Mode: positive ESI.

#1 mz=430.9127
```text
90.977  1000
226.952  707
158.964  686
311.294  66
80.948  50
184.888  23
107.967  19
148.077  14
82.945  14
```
Likely salt cluster ion: C6H6O12Na7+. Confidence 0.84. Elutes at 9.1 min.

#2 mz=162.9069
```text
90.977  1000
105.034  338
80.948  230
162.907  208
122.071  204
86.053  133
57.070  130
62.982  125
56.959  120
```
Reads as inorganic or metal-containing ion. A better scan would help confirm this. Confidence 0.78. Elutes at 9.1 min.

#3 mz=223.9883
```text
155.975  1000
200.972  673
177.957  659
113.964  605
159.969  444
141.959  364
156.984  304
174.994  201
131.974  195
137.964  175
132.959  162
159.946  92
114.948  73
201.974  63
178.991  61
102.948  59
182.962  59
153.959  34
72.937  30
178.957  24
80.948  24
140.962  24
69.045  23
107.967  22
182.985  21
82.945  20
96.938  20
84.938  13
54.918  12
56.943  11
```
Reads as inorganic or metal-containing ion. Confidence 0.80. Elutes at 9.1 min.

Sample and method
Organism: Mus musculus
Instrument: Q Exactive
Preparation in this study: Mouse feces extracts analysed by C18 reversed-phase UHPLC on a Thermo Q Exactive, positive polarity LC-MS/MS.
Material: feces
Medium: high-fat diet
Genotype: Fpr1 knockout
Study: SEED - Fpr1
Accession: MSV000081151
